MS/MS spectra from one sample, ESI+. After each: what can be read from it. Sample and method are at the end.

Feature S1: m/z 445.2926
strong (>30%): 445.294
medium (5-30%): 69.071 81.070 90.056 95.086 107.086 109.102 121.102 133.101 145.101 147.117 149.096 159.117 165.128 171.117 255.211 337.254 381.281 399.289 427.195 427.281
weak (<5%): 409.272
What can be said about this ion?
Ion formula probably C25H42NaO5+. Elutes at 5.3 min.
Peak formulas, by exact mass: 445.294: C25H42NaO5+ precursor | 427.281: C25H40NaO4+ loss of H2O | 399.289: C24H40NaO3+ loss of CH2O2 | 337.254: C24H33O+ loss of CH9NaO4 | 255.211: C19H27+ loss of C6H15NaO5 | 171.117: C13H15+ | 165.128: C11H17O+ | 159.117: C12H15+ | 149.096: C10H13O+ | 147.117: C11H15+ | 145.101: C11H13+ | 133.101: C10H13+ | 121.102: C9H13+ | 109.102: C8H13+ | 107.086: C8H11+ | 95.086: C7H11+ | 81.070: C6H9+ | 69.071: C5H9+

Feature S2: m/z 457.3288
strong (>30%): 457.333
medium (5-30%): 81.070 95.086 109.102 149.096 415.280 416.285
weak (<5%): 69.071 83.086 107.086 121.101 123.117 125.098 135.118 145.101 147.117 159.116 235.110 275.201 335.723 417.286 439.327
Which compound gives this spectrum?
Low-mass fragments fit 149.096 C10H13O+, 147.117 C11H15+, 145.101 C11H13+, 135.118 C10H15+, 123.117 C9H15+, 121.101 C9H13+, 109.102 C8H13+, 107.086 C8H11+, 95.086 C7H11+, 81.070 C6H9+. Elutes at 5.3 min.

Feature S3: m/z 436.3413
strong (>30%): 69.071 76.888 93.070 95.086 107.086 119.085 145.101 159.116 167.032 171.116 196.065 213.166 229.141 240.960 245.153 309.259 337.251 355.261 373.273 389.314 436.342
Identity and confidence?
Ion formula probably C26H46NO4+. Elutes at 5.4 min.

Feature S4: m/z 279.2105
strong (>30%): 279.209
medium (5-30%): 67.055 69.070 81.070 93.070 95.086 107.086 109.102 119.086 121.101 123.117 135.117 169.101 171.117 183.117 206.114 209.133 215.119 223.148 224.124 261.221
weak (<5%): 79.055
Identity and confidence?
Precursor loses C4H8 to 223.148. Low-mass fragments fit 171.117 C13H15+, 169.101 C13H13+, 135.117 C10H15+, 123.117 C9H15+, 121.101 C9H13+, 119.086 C9H11+, 109.102 C8H13+, 107.086 C8H11+, 95.086 C7H11+, 93.070 C7H9+, 81.070 C6H9+, 79.055 C6H7+, 69.070 C5H9+, 67.055 C5H7+. Elutes at 5.3 min.

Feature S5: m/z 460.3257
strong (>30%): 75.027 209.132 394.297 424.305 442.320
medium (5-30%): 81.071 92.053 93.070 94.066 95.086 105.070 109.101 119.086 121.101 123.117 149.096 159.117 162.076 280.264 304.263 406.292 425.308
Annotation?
Ion formula probably C24H46NO7+. A better scan would help confirm this. Elutes at 5.3 min.
Peak formulas, by exact mass: 424.305: C24H42NO5+ loss of 2 H2O | 394.297: C23H40NO4+ loss of CH6O3 | 280.264: C18H34NO+ loss of C6H12O6 | 209.132: C16H17+ | 162.076: C6H12NO4+ | 159.117: C12H15+ | 149.096: C10H13O+ | 123.117: C9H15+ | 121.101: C9H13+ | 119.086: C9H11+ | 109.101: C8H13+ | 105.070: C8H9+ | 95.086: C7H11+ | 94.066: C6H8N+ | 93.070: C7H9+ | 81.071: C6H9+

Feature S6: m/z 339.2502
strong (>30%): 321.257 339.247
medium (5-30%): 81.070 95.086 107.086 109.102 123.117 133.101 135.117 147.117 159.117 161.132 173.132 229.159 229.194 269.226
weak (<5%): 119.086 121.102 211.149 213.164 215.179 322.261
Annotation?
Low-mass fragments fit 135.117 C10H15+, 133.101 C10H13+, 123.117 C9H15+, 121.102 C9H13+, 119.086 C9H11+, 109.102 C8H13+, 107.086 C8H11+, 95.086 C7H11+, 81.070 C6H9+. Elutes at 5.4 min.

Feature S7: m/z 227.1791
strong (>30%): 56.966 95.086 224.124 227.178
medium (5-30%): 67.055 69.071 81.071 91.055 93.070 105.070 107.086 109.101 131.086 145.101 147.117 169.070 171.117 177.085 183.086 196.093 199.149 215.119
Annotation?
Ion formula probably C17H23+. Elutes at 5.4 min.
Peak formulas, by exact mass: 227.178: C17H23+ precursor | 199.149: C15H19+ loss of C2H4 | 171.117: C13H15+ loss of C4H8 | 147.117: C11H15+ loss of C6H8 | 145.101: C11H13+ loss of C6H10 | 131.086: C10H11+ loss of C7H12 | 109.101: C8H13+ loss of C9H10 | 107.086: C8H11+ loss of C9H12 | 105.070: C8H9+ loss of C9H14 | 95.086: C7H11+ loss of C10H12 | 93.070: C7H9+ loss of C10H14 | 91.055: C7H7+ loss of C10H16 | 81.071: C6H9+ loss of C11H14 | 69.071: C5H9+ loss of C12H14 | 67.055: C5H7+ loss of C12H16

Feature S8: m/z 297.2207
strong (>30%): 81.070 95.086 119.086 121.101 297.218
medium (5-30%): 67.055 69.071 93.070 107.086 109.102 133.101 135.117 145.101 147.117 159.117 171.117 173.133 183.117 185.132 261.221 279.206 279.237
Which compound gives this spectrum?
Candidate ion formulas, none certain: C21H29O+ 0.65. If C21H29O+: peaks explained: 185.132 C14H17+, 183.117 C14H15+, 173.133 C13H17+, 171.117 C13H15+, 159.117 C12H15+, 147.117 C11H15+, 145.101 C11H13+, 135.117 C10H15+, 133.101 C10H13+, 121.101 C9H13+, 119.086 C9H11+, 109.102 C8H13+, 107.086 C8H11+, 95.086 C7H11+, 93.070 C7H9+, 81.070 C6H9+, 69.071 C5H9+, 67.055 C5H7+. Elutes at 5.3 min.

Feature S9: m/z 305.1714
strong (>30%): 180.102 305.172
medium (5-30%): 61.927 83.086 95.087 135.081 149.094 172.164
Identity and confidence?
Low-mass fragments fit 135.081 C9H11O+, 83.086 C6H11+. Elutes at 5.4 min.

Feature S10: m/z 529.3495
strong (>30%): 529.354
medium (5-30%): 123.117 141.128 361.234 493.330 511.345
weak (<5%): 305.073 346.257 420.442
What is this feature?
Ion formula probably C30H50NaO6+. A better scan would help confirm this. Elutes at 5.4 min.

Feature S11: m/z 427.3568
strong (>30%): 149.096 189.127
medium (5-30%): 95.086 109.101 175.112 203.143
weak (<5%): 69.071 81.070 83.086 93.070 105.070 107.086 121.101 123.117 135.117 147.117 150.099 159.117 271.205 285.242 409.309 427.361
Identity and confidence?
Likely formula C29H46O2 ([M+H]+, ion C29H47O2+). Elutes at 5.5 min.
Peak formulas, by exact mass: 427.361: C29H47O2+ precursor | 203.143: C14H19O+ | 189.127: C13H17O+ | 175.112: C12H15O+ | 149.096: C10H13O+ | 109.101: C8H13+ | 95.086: C7H11+ | 81.070: C6H9+
Ranked candidates for C29H46O2 [M+H]+: CC(C)=CCCC(C)=CCCC(C)CCCC1(C)CCc2c(C)c(O)c(C)c(C)c2O1 14% | CC(=CCCC1(C)CCc2c(C)cc(C)c(C)c2O1)CCC=C(C)CCCC(C)CO (in silico) 9% | other 77%

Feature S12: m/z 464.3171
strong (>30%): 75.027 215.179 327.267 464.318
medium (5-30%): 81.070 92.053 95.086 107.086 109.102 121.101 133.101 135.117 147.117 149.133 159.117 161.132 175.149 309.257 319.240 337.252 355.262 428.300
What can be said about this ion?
Likely formula C27H45NO3S ([M+H]+, ion C27H46NO3S+). Elutes at 5.4 min.
Peak formulas, by exact mass: 464.318: C27H46NO3S+ precursor | 428.300: C27H42NOS+ loss of 2 H2O | 337.252: C24H33O+ loss of C3H13NO2S | 175.149: C13H19+ | 161.132: C12H17+ | 159.117: C12H15+ | 149.133: C11H17+ | 147.117: C11H15+ | 135.117: C10H15+ | 133.101: C10H13+ | 121.101: C9H13+ | 109.102: C8H13+ | 107.086: C8H11+ | 95.086: C7H11+ | 92.053: C3H10NS+ | 81.070: C6H9+ | 75.027: C3H7S+
Ranked candidates for C27H45NO3S [M+H]+: CSCCNC(=O)CCC(C)C1CCC2C3CCC4CC(O)CCC4(C)C3CC(=O)C12C (in silico) 12% | other 88%

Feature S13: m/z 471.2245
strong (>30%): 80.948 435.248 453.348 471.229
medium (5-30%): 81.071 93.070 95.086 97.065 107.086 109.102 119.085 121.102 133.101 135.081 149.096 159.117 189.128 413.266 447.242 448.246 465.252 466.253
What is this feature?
Precursor loses HCl to 435.248. Low-mass fragments fit 159.117 C12H15+, 149.096 C10H13O+, 135.081 C9H11O+, 133.101 C10H13+, 121.102 C9H13+, 119.085 C9H11+, 109.102 C8H13+, 107.086 C8H11+, 97.065 C6H9O+, 95.086 C7H11+, 93.070 C7H9+. Elutes at 5.5 min.

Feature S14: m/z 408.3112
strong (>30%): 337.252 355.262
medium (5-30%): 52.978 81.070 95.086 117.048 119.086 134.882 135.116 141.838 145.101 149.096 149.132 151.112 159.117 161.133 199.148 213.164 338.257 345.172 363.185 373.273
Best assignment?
The ion is C24H42NO4+. Elutes at 5.3 min.

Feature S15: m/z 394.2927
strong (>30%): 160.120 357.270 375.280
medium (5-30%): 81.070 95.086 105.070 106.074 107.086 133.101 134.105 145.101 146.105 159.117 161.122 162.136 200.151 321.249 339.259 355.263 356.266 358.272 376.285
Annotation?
Low-mass fragments fit 159.117 C12H15+, 145.101 C11H13+, 133.101 C10H13+, 107.086 C8H11+, 105.070 C8H9+, 95.086 C7H11+, 81.070 C6H9+. Elutes at 5.3 min.

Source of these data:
Organism or sample type: Rattus norvegicus
MS platform: Q Exactive
Preparation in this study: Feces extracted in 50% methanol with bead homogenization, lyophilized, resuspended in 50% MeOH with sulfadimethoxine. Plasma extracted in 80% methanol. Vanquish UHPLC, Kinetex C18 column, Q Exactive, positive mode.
Latitude and longitude as deposited: 42.06 N, 87.67 W
Extract: methanol-water methanol-water (1:1)
Strain: Sprague Dawley
Time: time point 3
Sleep: ad libitum
Material: feces
Method: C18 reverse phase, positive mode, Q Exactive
Treatment: prebiotic diet (GOS and polydextrose)
Data set: ONR Primary - Stool and Plasma
Repository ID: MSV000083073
